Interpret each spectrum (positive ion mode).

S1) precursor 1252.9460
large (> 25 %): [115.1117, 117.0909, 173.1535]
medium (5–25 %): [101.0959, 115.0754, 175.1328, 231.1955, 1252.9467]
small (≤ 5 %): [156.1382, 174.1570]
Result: By mass alone: 173.1535 C10H21O2+, 117.0909 C6H13O2+, 115.1117 C7H15O+, 115.0754 C6H11O2+, 101.0959 C6H13O+. RT 9.9 min.

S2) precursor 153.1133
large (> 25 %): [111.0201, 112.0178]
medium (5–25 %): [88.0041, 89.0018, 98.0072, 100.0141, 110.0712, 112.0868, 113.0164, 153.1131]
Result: Ion formula C7H13N4+; adduct and structure open. A better scan would help confirm this. Some main peaks are unassigned, so the spectrum may be mixed. RT 10.1 min.

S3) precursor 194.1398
large (> 25 %): [89.0596, 110.0713 [C5H8N3+ loss of C4H8N2], 111.0916 [C6H11N2+ loss of C3H5N3], 112.0870 [C5H10N3+ loss of C4H6N2], 136.0869 [C7H10N3+ loss of C2H6N2], 151.0974 [C7H11N4+ loss of C2H5N], 153.0545, 153.1132 [C7H13N4+ loss of C2H3N], 177.1131, 194.1402 [precursor]]
Result: Tentative composition C9H16N5+. Confidence 0.88. RT 10.2 min.

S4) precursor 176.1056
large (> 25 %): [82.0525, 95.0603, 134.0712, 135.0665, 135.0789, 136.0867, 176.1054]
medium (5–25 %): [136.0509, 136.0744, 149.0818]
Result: By mass alone: 149.0818 C7H9N4+, 136.0867 C7H10N3+, 135.0665 C6H7N4+, 134.0712 C7H8N3+. RT 10.0 min.

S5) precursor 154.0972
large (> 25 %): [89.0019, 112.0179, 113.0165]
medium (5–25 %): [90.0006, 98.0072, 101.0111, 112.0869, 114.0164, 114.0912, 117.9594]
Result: C7H12N3O+; most likely C7H11N3O as [M+H]+. No structure assigned. Some main peaks are unassigned, so the spectrum may be mixed. RT 9.8 min.

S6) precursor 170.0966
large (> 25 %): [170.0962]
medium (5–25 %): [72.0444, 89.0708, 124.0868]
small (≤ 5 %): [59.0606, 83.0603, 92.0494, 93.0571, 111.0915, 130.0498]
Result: Tentative composition C12H12N+. RT 10.3 min.

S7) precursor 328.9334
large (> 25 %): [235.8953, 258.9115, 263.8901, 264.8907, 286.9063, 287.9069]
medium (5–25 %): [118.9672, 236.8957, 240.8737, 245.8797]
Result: Likely inorganic or metal-containing ion. Confidence 0.80. RT 10.2 min.

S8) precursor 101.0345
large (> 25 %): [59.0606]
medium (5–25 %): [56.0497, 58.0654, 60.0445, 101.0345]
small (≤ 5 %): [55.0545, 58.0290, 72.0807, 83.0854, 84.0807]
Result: C3H5N2O2+; most likely C3H4N2O2 as [M+H]+. No structure assigned. Some main peaks are unassigned, so the spectrum may be mixed. RT 10.2 min.

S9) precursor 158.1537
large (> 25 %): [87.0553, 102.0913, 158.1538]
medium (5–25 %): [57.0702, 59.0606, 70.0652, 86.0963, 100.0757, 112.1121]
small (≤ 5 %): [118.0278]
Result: C9H20NO+; most likely C9H19NO as [M+H]+. No structure assigned. RT 9.9 min.

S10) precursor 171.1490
large (> 25 %): [72.0444 [C3H6NO+ loss of C6H13N], 89.0708 [C3H9N2O+ loss of C6H10], 171.1490 [precursor]]
medium (5–25 %): [83.0854 [C6H11+ loss of C3H8N2O], 130.0499]
small (≤ 5 %): [84.0443 [C4H6NO+ loss of C5H13N], 111.0914, 126.1023, 130.1589, 154.1336]
Result: C9H19N2O+; most likely C9H18N2O as [M+H]+. No structure assigned. Confidence 0.90. RT 10.1 min.
Possible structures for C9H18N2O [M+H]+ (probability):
3-Cyclohexyl-1,1-dimethylurea, CN(C)C(=O)NC1CCCCC1, p=0.25
not listed, p=0.75

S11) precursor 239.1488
large (> 25 %): [89.0596 [C4H9O2+], 133.0859 [C6H13O3+]]
medium (5–25 %): [73.0284 [C3H5O2+], 81.0698 [C6H9+], 95.0854 [C7H11+], 130.0861, 151.0971 [C6H15O4+ loss of C4H8O2], 195.1222 [C8H19O5+ loss of C2H4O], 198.0767, 198.1847]
Result: Tentatively pentaethylene glycol, OCCOCCOCCOCCOCCO or a related isomer (C10H22O6, [M+H]+). Confidence 0.58. RT 10.2 min.
Possible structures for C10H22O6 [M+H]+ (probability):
pentaethylene glycol, OCCOCCOCCOCCOCCO, p=0.43
not listed, p=0.57

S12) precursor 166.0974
large (> 25 %): [124.0868 [C6H10N3+ loss of C2H2O], 125.0820, 166.0972 [precursor]]
medium (5–25 %): [83.0603 [C4H7N2+ loss of C4H5NO], 109.0760 [C6H9N2+ loss of C2H3NO], 122.0711 [C6H8N3+ loss of C2H4O], 148.0867 [C8H10N3+ loss of H2O]]
small (≤ 5 %): [83.0239 [C3H3N2O+ loss of C5H9N], 97.0760 [C5H9N2+ loss of C3H3NO], 150.1024]
Result: C8H12N3O+; most likely C8H11N3O as [M+H]+. No structure assigned. Confidence 0.88. RT 10.1 min.
Possible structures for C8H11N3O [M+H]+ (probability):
N-(2,5-dimethylpyrimidin-4-yl)acetamide, CC(=O)Nc1nc(C)ncc1C (in silico), p=0.09
CC(=O)Nc1cnc(C)nc1C (in silico), p=0.04
CC(=O)Nc1nc(C)cnc1C (in silico), p=0.04
not listed, p=0.83

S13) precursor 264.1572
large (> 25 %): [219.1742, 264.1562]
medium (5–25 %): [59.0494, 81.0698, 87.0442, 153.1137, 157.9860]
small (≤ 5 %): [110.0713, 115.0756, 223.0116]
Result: By mass alone: 153.1137 C7H13N4+, 115.0756 C6H11O2+, 87.0442 C4H7O2+, 81.0698 C6H9+, 59.0494 C3H7O+. RT 10.3 min.

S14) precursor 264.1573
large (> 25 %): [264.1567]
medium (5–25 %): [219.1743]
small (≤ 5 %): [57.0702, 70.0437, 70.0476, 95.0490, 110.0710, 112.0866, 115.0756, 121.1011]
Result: Likely siloxane background ion. A better scan would help confirm this. Confidence 0.92. RT 10.0 min.

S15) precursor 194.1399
large (> 25 %): [58.0654 [C3H8N+], 89.0596, 110.0712 [C5H8N3+ loss of C4H8N2], 111.0916 [C6H11N2+ loss of C3H5N3], 112.0871 [C5H10N3+ loss of C4H6N2], 135.0440, 136.0868 [C7H10N3+ loss of C2H6N2], 151.0977 [C7H11N4+ loss of C2H5N], 153.1133 [C7H13N4+ loss of C2H3N], 194.1397 [precursor]]
Result: Tentative composition C9H16N5+. Confidence 0.81. RT 9.7 min.

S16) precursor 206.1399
large (> 25 %): [73.0648, 115.9640, 116.0527, 124.0869 [C6H10N3+ loss of C4H6N2], 148.0867 [C8H10N3+ loss of C2H6N2], 156.9904, 163.0975 [C8H11N4+ loss of C2H5N], 164.0930 [C7H10N5+ loss of C3H6], 165.1134 [C8H13N4+ loss of C2H3N], 206.1398 [precursor]]
Result: Tentative composition C10H16N5+. A better scan would help confirm this. Confidence 0.86. RT 10.2 min.

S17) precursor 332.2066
large (> 25 %): [91.0541 [C7H7+], 149.0596 [C9H9O2+], 240.2685, 290.9029]
medium (5–25 %): [113.0591 [C6H9O2+], 239.8925, 267.8866, 286.8823, 291.1193, 291.2039]
Result: Tentative composition C16H30NO6+. This spectrum alone may not be enough to confirm it. Confidence 0.66. RT 10.2 min.

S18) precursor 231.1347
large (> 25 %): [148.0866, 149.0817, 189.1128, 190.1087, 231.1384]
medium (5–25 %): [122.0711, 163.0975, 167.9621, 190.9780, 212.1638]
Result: Ranked ion formulas (unconfirmed): C11H15N6+ (67% of fragment height). By mass alone: 163.0975 C8H11N4+, 149.0817 C7H9N4+, 148.0866 C8H10N3+, 122.0711 C6H8N3+. RT 10.4 min.

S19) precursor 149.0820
large (> 25 %): [67.0291 [C3H3N2+ loss of C4H6N2], 105.0334, 149.0818 [precursor]]
medium (5–25 %): [107.0603 [C6H7N2+ loss of CH2N2], 108.0562 [C5H6N3+ loss of C2H3N], 108.0682 [C6H8N2+•], 109.0762 [C6H9N2+ loss of CN2], 110.0837, 122.0711 [C6H8N3+ loss of HCN], 140.0817]
Result: C7H9N4+; most likely C7H8N4 as [M+H]+. No structure assigned. Confidence 0.80. RT 10.2 min.
Possible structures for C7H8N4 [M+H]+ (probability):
(4,6-Dimethylpyrimidin-2-yl)cyanamide, Cc1cc(C)nc(NC#N)n1, p=0.09
(2,6-dimethylpyrimidin-4-yl)cyanamide, Cc1cc(NC#N)nc(C)n1, p=0.09
5,7-dimethyl-[1,2,4]triazolo[1,5-a]pyrimidine, Cc1cc(C)n2ncnc2n1, p=0.06
not listed, p=0.76

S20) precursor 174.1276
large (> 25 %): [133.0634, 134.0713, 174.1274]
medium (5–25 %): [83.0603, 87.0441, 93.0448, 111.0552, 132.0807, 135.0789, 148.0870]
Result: Tentative composition C12H16N+. This spectrum alone may not be enough to confirm it. RT 9.9 min.

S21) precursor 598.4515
large (> 25 %): [59.0494 [C3H7O+]]
medium (5–25 %): [57.0703 [C4H9+], 71.0857 [C5H11+], 89.0595 [C4H9O2+], 95.0852 [C7H11+], 117.0910 [C6H13O2+], 133.0861 [C6H13O3+], 173.1538 [C10H21O2+], 411.3616, 412.3648]
Result: Tentative composition C30H64NO10+. This spectrum alone may not be enough to confirm it. Confidence 0.54. RT 10.0 min.
Possible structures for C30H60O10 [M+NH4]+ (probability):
CCCCCCCCCCCCCCOCCOCCOCCOCCOCCOCCOCCOCC(=O)O, p=0.26
not listed, p=0.74

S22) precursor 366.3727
large (> 25 %): [57.0701 [C4H9+], 69.0699 [C5H9+], 71.0855 [C5H11+], 81.0699 [C6H9+], 83.0855 [C6H11+], 95.0855 [C7H11+], 97.1011 [C7H13+], 349.3459 [C24H45O+ loss of NH3], 366.3725 [precursor]]
medium (5–25 %): [331.3358 [C24H43+ loss of H2O + NH3]]
Result: C24H48NO+; most likely C24H47NO as [M+H]+. No structure assigned. Confidence 0.95. RT 9.8 min.

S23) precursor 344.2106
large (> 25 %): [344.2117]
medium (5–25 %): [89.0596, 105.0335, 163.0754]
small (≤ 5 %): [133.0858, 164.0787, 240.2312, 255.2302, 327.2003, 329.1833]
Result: By mass alone: 133.0858 C6H13O3+, 89.0596 C4H9O2+. RT 9.7 min.

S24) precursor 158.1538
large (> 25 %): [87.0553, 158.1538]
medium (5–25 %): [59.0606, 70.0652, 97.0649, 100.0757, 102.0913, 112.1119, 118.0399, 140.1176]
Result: C9H20NO+; most likely C9H19NO as [M+H]+. No structure assigned. RT 10.3 min.

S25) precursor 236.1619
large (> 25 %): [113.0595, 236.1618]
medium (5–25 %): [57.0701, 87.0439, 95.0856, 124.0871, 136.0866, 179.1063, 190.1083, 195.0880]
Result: Tentative composition C10H18N7+. Another ion of the same compound would help confirm this. RT 9.7 min.

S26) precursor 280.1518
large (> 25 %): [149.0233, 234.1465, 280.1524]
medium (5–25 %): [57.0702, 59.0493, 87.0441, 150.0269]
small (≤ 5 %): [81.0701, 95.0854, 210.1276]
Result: Tentative composition C13H23NNaO4+. Another ion of the same compound would help confirm this. RT 10.0 min.

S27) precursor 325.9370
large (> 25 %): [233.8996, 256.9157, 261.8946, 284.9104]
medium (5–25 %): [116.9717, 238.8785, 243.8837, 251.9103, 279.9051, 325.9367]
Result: Likely inorganic or metal-containing ion. Confidence 0.80. RT 10.2 min.

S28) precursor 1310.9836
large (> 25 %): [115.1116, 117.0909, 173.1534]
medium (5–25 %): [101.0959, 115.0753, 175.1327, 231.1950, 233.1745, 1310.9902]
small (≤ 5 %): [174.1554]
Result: By mass alone: 173.1534 C10H21O2+, 117.0909 C6H13O2+, 115.1116 C7H15O+, 115.0753 C6H11O2+, 101.0959 C6H13O+. RT 10.1 min.

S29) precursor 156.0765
large (> 25 %): [69.0448 [C3H5N2+ loss of C3H5NO2], 98.0475, 110.0712 [C5H8N3+ loss of CH2O2], 114.0913, 114.1025]
medium (5–25 %): [70.0652 [C4H8N+ loss of C2H2N2O2], 72.0808 [C4H10N+ loss of C2N2O2], 97.0760 [C5H9N2+ loss of CHNO2], 112.0870 [C5H10N3+ loss of CO2], 139.0743 [C6H9N3O+•]]
Result: Tentatively histidine, NC(Cc1c[nH]cn1)C(=O)O (C6H9N3O2, [M+H]+). Confidence 0.56. RT 10.0 min.
Possible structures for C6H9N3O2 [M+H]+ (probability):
histidine, NC(Cc1c[nH]cn1)C(=O)O, p=0.56
not listed, p=0.44

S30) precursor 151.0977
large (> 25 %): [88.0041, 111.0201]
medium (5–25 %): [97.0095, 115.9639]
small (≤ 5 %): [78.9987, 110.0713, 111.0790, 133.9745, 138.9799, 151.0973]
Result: Ion formula C7H11N4+; adduct and structure open. A better scan would help confirm this. Some main peaks are unassigned, so the spectrum may be mixed. RT 9.7 min.

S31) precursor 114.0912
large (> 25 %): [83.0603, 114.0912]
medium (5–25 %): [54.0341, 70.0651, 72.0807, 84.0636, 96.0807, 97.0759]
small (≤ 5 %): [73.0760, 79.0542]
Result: C6H12NO+; most likely C6H11NO as [M+H]+. No structure assigned. RT 10.1 min.

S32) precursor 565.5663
large (> 25 %): [281.2950 [C18H37N2+], 282.2785 [C18H36NO+], 299.3053 [C18H39N2O+], 309.3262 [C20H41N2+], 310.3097 [C20H40NO+], 327.3366 [C20H43N2O+], 565.5665 [precursor]]
medium (5–25 %): [283.2825, 311.3135]
small (≤ 5 %): [59.0494]
Result: Likely N-[2-(hexadecanoylamino)ethyl]octadecanamide, CCCCCCCCCCCCCCCCCC(=O)NCCNC(=O)CCCCCCCCCCCCCCC or a close isomer (C36H72N2O2, [M+H]+). Confidence 0.73. RT 10.0 min.
Possible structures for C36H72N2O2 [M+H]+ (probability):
N-[2-(hexadecanoylamino)ethyl]octadecanamide, CCCCCCCCCCCCCCCCCC(=O)NCCNC(=O)CCCCCCCCCCCCCCC, p=0.73
not listed, p=0.27

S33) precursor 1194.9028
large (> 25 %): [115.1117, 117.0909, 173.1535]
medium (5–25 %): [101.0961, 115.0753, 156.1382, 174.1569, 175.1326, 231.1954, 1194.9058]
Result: By mass alone: 173.1535 C10H21O2+, 156.1382 C9H18NO+, 117.0909 C6H13O2+, 115.1117 C7H15O+, 115.0753 C6H11O2+, 101.0961 C6H13O+. RT 9.7 min.

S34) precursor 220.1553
large (> 25 %): [137.0821 [C6H9N4+ loss of C5H9N], 178.1086 [C8H12N5+ loss of C3H6], 179.0927, 220.1552 [precursor]]
medium (5–25 %): [110.0713 [C5H8N3+], 112.0868 [C5H10N3+], 136.0869 [C7H10N3+ loss of C4H8N2], 138.1025 [C7H12N3+ loss of C4H6N2], 177.1130, 179.1280 [C9H15N4+ loss of C2H3N]]
Result: Tentative composition C11H18N5+. Confidence 0.52. RT 10.4 min.

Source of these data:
Source given for the study: built environment
Acquired on: Q Exactive
Surface location: WomensRestroom_DoorHandle
Setting: office building
Material: metal surface swab
Method: C18 positive ESI Q Exactive Plus
Extract: 50% ethanol
Study: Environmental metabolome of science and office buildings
